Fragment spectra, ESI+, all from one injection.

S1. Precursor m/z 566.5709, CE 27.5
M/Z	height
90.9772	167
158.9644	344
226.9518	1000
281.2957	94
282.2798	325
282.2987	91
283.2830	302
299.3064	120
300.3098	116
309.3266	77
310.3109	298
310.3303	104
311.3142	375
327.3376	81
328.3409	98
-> Composition C36H73N2O2+; not identified further. The selected precursor is its M+1 isotope peak. Retention time: 13.9 min.

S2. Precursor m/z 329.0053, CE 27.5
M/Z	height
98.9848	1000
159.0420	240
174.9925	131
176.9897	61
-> Best ion formula, uncertain: C9H19Cl3O4P+. The selected precursor is its M+2 isotope peak. Retention time: 13.9 min.

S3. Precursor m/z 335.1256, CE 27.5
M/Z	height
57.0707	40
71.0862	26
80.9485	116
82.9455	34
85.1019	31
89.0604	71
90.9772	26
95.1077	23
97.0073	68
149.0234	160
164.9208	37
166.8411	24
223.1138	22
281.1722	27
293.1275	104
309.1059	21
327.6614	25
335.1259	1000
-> Composition C19H20NaO4+; not identified further. This ion alone may not settle the call. Retention time: 13.9 min.

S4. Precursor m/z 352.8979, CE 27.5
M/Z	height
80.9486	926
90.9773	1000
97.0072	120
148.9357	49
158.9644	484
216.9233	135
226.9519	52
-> Likely inorganic or metal-containing ion. Retention time: 13.8 min.

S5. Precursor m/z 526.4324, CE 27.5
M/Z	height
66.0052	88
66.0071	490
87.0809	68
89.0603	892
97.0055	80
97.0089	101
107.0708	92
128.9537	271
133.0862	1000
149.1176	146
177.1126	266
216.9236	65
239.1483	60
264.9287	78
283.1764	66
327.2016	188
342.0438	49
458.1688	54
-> Ion C27H60NO8+, likely [M+NH4]+ of C27H56O8; structure open. Class: Organooxygen compounds. Retention time: 13.9 min.
Possible structures for C27H56O8 [M+NH4]+ (probability): 0.27 CCCCCCCCCCCCCOCCOCCOCCOCCOCCOCCOCCO | 0.07 CC(C)CCCCCCCCCCOCCOCCOCCOCCOCCOCCOCCO | 0.04 CCCCCCCCCCCC(C)OCCOCCOCCOCCOCCOCCOCCO (in silico) | 0.62 something else
Peak assignments: 327.2016 C14H31O8+ | 283.1764 C12H27O7+ | 149.1176 C7H17O3+ | 107.0708 C4H11O3+ | 87.0809 C5H11O+

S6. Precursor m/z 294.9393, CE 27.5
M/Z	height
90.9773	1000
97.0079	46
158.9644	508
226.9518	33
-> Likely inorganic or metal-containing ion. Retention time: 13.9 min.

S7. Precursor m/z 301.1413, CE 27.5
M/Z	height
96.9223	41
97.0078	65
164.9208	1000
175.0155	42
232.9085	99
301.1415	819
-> Composition C16H22NaO4+; not identified further. This ion alone may not settle the call. Much of the strong signal is not assigned to this ion. Retention time: 13.8 min.

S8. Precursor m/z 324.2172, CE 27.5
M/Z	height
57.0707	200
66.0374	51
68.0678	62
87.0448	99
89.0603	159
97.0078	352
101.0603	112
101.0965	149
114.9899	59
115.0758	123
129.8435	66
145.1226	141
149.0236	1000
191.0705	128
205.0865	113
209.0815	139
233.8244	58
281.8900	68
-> Ion C18H30NO4+, likely [M+NH4]+ of C18H26O4; structure open. Class: Benzene and substituted derivatives. Retention time: 13.7 min.
Possible structures for C18H26O4 [M+NH4]+ (probability): 0.16 2-O-heptyl 1-O-propyl benzene-1,2-dicarboxylate, CCCCCCCOC(=O)c1ccccc1C(=O)OCCC | 0.06 CCCOC(=O)c1ccccc1C(=O)OC(C(C)C)C(C)C | 0.05 4-O-heptyl 1-O-propyl benzene-1,4-dicarboxylate, CCCCCCCOC(=O)c1ccc(C(=O)OCCC)cc1 | 0.03 3-O-heptyl 1-O-propyl benzene-1,3-dicarboxylate, CCCCCCCOC(=O)c1cccc(C(=O)OCCC)c1 | 0.70 something else
Peak assignments: 209.0815 C11H13O4+ | 149.0236 C8H5O3+ | 145.1226 C8H17O2+ | 115.0758 C6H11O2+ | 101.0965 C6H13O+ | 101.0603 C5H9O2+ | 87.0448 C4H7O2+ | 57.0707 C4H9+

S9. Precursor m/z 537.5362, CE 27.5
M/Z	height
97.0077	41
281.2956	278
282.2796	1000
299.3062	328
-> Likely N-[2-(hexadecanoylamino)ethyl]hexadecanamide, CCCCCCCCCCCCCCCC(=O)NCCNC(=O)CCCCCCCCCCCCCCC or a close isomer (C34H68N2O2, [M+H]+). Class: Fatty Acyls. Retention time: 13.9 min.
Possible structures for C34H68N2O2 [M+H]+ (probability): 0.73 N-[2-(hexadecanoylamino)ethyl]hexadecanamide, CCCCCCCCCCCCCCCC(=O)NCCNC(=O)CCCCCCCCCCCCCCC | 0.04 2-hexyl-N-[2-(2-hexyldecanoylamino)ethyl]decanamide, CCCCCCCCC(CCCCCC)C(=O)NCCNC(=O)C(CCCCCC)CCCCCCCC | 0.23 something else
Peak assignments: 299.3062 C18H39N2O+ | 282.2796 C18H36NO+ | 281.2956 C18H37N2+

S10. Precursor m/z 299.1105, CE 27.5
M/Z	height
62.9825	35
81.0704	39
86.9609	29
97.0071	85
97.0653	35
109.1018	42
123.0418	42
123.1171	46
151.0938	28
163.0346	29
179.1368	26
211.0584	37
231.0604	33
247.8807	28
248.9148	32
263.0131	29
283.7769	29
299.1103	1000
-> Best ion formula, uncertain: C12H20NaO7+. A better scan would help confirm this. Retention time: 13.9 min.

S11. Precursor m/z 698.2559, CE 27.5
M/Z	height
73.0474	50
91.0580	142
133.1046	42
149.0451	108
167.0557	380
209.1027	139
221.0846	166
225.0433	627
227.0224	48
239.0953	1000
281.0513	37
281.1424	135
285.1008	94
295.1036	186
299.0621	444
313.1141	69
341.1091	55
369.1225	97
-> Likely siloxane background ion. Retention time: 13.9 min.

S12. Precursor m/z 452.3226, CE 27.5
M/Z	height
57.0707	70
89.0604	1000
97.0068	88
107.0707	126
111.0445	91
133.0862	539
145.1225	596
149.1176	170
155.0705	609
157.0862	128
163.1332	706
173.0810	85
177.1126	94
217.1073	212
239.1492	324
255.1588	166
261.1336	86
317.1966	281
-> Likely Bis[2-(2-butoxyethoxy)ethyl] hexandioate, CCCCOCCOCCOC(=O)CCCCC(=O)OCCOCCOCCCC (C22H42O8, [M+NH4]+). Retention time: 14.0 min.
Possible structures for C22H42O8 [M+NH4]+ (probability): 0.72 Bis[2-(2-butoxyethoxy)ethyl] hexandioate, CCCCOCCOCCOC(=O)CCCCC(=O)OCCOCCOCCCC | 0.28 something else
Peak assignments: 239.1492 C10H23O6+ | 217.1073 C10H17O5+ | 177.1126 C8H17O4+ | 173.0810 C8H13O4+ | 163.1332 C8H19O3+ (*OCCOCCOCCCC) | 157.0862 C8H13O3+ | 155.0705 C8H11O3+ | 149.1176 C7H17O3+ | 145.1225 C8H17O2+ (*CCOCCOCCCC) | 133.0862 C6H13O3+ | 111.0445 C6H7O2+ | 107.0707 C4H11O3+ | 89.0604 C4H9O2+ | 57.0707 C4H9+ (*CCCC)

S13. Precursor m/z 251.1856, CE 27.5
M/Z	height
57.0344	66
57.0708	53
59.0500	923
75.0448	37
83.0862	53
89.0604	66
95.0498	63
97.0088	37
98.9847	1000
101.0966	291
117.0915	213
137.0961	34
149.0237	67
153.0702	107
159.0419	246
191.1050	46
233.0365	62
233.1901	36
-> Ion C12H27O5+, likely [M+H]+ of C12H26O5; structure open. Class: Organooxygen compounds. The spectrum may be mixed. Retention time: 14.0 min.
Possible structures for C12H26O5 [M+H]+ (probability): 0.31 Tetrapropylene glycol, CC(O)COC(C)COC(C)COC(C)CO | 0.06 1-[2-[2-(2-hydroxypropoxy)propoxy]propoxy]propan-2-ol, CC(O)COCC(C)OCC(C)OCC(C)O | 0.05 3-[3-[3-(3-hydroxypropoxy)propoxy]propoxy]propan-1-ol, OCCCOCCCOCCCOCCCO | 0.03 CC(O)COC(C)COCC(C)OCC(C)O | 0.55 something else
Peak assignments: 117.0915 C6H13O2+ | 101.0966 C6H13O+ | 95.0498 C6H7O+ | 89.0604 C4H9O2+ | 83.0862 C6H11+ | 59.0500 C3H7O+ | 57.0708 C4H9+ | 57.0344 C3H5O+

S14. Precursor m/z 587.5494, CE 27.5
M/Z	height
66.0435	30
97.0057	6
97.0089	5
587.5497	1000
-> Tentatively N-[2-(hexadecanoylamino)ethyl]octadecanamide, CCCCCCCCCCCCCCCCCC(=O)NCCNC(=O)CCCCCCCCCCCCCCC or a related isomer (C36H72N2O2, [M+Na]+). This ion alone may not settle the call. Retention time: 13.8 min.

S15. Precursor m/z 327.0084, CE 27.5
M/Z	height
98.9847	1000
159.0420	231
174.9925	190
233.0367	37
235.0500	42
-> Best ion formula, uncertain: C9H19Cl3O4P+. Retention time: 13.7 min.

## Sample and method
Species: Homo sapiens
Mass spectrometer: Thermo Q Exactive Orbitrap
Preparation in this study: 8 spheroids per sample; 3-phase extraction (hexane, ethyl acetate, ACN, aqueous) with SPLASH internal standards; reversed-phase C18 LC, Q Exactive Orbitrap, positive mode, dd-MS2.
Run details: treatment: adipogenic differentiation cocktail; time: day 12; extract: ACN phase; method: ACN phase; reversed phase C18; positive mode; strain: TERT-hWA; material: Adipocyte spheroids
Project: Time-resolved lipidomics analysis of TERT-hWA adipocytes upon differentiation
